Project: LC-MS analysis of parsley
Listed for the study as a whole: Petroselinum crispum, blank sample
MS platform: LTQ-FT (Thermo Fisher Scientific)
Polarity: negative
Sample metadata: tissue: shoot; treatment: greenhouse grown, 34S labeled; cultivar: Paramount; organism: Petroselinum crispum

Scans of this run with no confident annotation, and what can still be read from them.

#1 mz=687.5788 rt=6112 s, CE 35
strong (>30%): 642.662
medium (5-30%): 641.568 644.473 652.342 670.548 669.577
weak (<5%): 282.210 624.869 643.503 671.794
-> Likely inorganic or metal-containing ion.

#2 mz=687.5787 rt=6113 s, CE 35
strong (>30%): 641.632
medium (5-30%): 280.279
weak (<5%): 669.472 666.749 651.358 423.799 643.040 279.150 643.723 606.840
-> Likely inorganic or metal-containing ion. A better scan would help confirm this.

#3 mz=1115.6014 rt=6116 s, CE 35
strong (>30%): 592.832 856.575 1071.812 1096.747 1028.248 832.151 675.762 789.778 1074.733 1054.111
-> Tentative composition C56H91O22-. Some main peaks are unassigned, so the spectrum may be mixed.

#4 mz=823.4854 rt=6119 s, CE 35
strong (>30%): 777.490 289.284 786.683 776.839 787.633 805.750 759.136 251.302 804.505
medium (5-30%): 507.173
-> Tentative composition C44H71O14-. Some main peaks are unassigned, so the spectrum may be mixed.

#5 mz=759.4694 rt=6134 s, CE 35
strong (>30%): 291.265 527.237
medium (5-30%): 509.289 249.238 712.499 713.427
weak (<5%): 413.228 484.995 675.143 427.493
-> Formula candidates: C35H73N2O11P2- (score 0.13, explains 75%).

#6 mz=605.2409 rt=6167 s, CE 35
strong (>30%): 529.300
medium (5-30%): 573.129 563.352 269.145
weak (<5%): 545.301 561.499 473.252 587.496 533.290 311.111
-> Formula candidates: C33H38FN4O2S2- (score 0.08, explains 52%).

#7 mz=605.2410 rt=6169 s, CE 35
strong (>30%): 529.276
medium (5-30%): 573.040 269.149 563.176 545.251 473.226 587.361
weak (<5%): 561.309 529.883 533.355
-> Formula candidates: C33H35F2N4O3S- (score 0.15, explains 56%).

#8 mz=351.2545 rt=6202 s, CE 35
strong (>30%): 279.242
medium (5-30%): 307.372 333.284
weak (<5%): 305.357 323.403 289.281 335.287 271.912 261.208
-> Tentative composition C21H35O4-. A better scan would help confirm this. Some main peaks are unassigned, so the spectrum may be mixed.

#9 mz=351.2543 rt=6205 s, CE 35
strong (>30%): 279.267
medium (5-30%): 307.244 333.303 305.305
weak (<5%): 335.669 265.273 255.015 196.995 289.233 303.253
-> Tentative composition C21H35O4-.

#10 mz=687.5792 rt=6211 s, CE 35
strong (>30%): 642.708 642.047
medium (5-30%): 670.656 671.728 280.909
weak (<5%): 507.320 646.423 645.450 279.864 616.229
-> Likely inorganic or metal-containing ion. A better scan would help confirm this.

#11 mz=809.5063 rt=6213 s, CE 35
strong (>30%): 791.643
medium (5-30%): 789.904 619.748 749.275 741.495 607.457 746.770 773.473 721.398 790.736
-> Tentative composition C44H73O13-. Some main peaks are unassigned, so the spectrum may be mixed.

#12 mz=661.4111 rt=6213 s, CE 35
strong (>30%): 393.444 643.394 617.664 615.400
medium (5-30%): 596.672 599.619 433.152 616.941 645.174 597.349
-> Tentative composition C41H57O7-. Some main peaks are unassigned, so the spectrum may be mixed.

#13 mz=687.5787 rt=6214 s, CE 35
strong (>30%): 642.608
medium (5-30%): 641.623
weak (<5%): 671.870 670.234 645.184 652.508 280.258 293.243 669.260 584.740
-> Likely inorganic or metal-containing ion. A better scan would help confirm this.

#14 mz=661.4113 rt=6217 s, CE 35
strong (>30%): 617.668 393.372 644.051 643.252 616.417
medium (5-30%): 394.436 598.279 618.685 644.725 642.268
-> Tentative composition C41H57O7-. A better scan would help confirm this. Some main peaks are unassigned, so the spectrum may be mixed.

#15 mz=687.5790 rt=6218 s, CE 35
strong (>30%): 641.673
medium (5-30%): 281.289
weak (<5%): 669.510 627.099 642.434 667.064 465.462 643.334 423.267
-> Likely inorganic or metal-containing ion. A better scan would help confirm this.

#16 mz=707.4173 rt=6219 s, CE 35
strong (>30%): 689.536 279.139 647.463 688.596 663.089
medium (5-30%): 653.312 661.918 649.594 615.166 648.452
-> Tentative composition C42H59O9-. This ion alone may not settle the call. Some main peaks are unassigned, so the spectrum may be mixed.

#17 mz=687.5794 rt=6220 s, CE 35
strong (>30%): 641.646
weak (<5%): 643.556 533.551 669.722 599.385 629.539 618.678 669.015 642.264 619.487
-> Likely inorganic or metal-containing ion. A better scan would help confirm this.

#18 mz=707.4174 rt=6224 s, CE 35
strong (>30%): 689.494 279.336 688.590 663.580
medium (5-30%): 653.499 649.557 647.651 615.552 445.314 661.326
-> Tentative composition C42H59O9-. This ion alone may not settle the call. Some main peaks are unassigned, so the spectrum may be mixed.

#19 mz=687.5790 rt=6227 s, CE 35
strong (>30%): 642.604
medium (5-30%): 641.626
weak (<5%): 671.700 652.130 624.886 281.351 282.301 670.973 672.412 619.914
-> Likely inorganic or metal-containing ion.

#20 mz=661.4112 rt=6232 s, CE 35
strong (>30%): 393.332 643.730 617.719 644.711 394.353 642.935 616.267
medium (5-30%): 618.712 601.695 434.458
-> Tentative composition C41H57O7-. A better scan would help confirm this. Some main peaks are unassigned, so the spectrum may be mixed.

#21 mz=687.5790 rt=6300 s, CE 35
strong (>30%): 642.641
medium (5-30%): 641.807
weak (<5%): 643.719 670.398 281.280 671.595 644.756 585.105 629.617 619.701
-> Likely inorganic or metal-containing ion.

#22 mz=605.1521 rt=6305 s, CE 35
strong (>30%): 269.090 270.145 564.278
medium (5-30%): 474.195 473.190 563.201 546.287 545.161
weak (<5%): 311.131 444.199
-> Tentative composition C28H29O15-. A better scan would help confirm this.

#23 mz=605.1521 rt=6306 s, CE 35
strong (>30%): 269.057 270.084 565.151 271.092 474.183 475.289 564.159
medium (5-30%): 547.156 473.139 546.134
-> Tentative composition C28H29O15-. A better scan would help confirm this. Some main peaks are unassigned, so the spectrum may be mixed.

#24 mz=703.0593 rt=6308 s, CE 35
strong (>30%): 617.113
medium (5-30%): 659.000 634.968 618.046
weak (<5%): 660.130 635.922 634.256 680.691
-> No confident match or formula.

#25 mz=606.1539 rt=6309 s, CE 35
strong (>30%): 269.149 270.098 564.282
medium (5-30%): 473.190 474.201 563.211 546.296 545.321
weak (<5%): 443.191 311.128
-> Tentative composition C28H29O15-. The selected precursor is its M+1 isotope peak.

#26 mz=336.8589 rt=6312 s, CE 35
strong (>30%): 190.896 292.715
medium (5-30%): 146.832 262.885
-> Likely inorganic or metal-containing ion.

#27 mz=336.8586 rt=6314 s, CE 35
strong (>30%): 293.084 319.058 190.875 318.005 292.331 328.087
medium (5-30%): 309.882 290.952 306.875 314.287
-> Likely inorganic or metal-containing ion. A better scan would help confirm this.

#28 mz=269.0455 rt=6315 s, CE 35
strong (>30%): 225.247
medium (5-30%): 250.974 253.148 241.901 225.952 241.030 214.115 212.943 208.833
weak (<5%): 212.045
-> Tentative composition C15H9O5-. Some main peaks are unassigned, so the spectrum may be mixed.
